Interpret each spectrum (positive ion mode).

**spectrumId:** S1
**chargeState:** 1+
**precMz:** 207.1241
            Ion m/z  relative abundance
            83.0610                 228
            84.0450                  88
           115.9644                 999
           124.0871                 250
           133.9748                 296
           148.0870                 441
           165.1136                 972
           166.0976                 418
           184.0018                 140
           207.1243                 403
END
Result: Composition C10H15N4O+; not identified further. Estimated probability 0.95. RT = 7.3 min.
Assigned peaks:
  83.0610 C4H7N2+
  84.0450 C4H6NO+
  124.0871 C6H10N3+ loss of C4H5NO
  148.0870 C8H10N3+ loss of C2H5NO
  165.1136 C8H13N4+ loss of C2H2O
  166.0976 C8H12N3O+ loss of C2H3N
  207.1243 C10H15N4O+ precursor

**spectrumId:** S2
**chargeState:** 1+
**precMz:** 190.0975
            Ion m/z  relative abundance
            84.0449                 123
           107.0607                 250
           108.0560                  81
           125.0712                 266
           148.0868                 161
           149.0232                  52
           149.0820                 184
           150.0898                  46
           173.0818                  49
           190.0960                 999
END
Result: Losses from the precursor: C2H2O to 148.0868. By mass alone: 148.0868 C8H10N3+, 108.0560 C5H6N3+, 107.0607 C6H7N2+, 84.0449 C4H6NO+. Often a marker: 84.0449 (glutamate or glutamine fragment); isomers are possible. RT = 7.6 min

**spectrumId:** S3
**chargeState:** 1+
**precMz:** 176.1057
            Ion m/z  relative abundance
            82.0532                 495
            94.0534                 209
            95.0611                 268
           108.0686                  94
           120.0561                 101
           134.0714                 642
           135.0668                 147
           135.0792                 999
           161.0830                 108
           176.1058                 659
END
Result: By mass alone: 135.0668 C6H7N4+, 134.0714 C7H8N3+, 120.0561 C6H6N3+. RT = 7.6 min

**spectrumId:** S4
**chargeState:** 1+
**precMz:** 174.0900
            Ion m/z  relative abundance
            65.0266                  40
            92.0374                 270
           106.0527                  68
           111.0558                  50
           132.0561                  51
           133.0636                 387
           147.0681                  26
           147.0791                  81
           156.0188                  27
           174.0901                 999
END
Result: Losses from the precursor: HCN to 147.0791. By mass alone: 132.0561 C7H6N3+. RT = 7.7 min

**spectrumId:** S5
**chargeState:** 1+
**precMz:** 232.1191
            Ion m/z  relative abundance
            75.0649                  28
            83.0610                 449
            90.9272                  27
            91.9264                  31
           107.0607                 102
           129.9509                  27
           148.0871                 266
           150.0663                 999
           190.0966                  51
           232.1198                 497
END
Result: Tentative composition C11H14N5O+. The call may need more than this one scan. Estimated probability 0.70. RT = 7.8 min.
Assigned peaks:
  83.0610 C4H7N2+
  107.0607 C6H7N2+
  148.0871 C8H10N3+ loss of C3H4N2O
  150.0663 C7H8N3O+ loss of C4H6N2
  232.1198 C11H14N5O+ precursor

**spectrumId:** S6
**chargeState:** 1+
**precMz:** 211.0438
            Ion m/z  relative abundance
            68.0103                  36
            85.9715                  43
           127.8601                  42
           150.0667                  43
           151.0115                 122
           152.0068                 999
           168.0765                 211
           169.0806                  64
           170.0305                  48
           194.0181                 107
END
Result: Losses from the precursor: NH3 to 194.0181. Tentative formulas, best first: C5H8N4NaO4+ 0.20. RT = 7.8 min

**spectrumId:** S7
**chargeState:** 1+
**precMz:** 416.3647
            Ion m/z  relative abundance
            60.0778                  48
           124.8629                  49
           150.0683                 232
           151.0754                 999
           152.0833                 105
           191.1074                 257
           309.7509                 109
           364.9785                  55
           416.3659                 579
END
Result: Tentative formulas, best first: C24H51NO2P+ 0.13. RT = 7.9 min

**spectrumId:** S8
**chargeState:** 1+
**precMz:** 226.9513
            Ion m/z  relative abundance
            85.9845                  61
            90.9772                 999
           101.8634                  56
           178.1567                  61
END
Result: Reads as inorganic or metal-containing ion. Estimated probability 0.65. RT = 8.0 min

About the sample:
Sample origin: Homo sapiens
MS platform: Q Exactive
Method: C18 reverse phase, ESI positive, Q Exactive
Material: feces
Treatment: anti-inflammatory diet
Extract: methanol-water (1:1)
Time: visit T3
Clinical group: rheumatoid arthritis
Dataset: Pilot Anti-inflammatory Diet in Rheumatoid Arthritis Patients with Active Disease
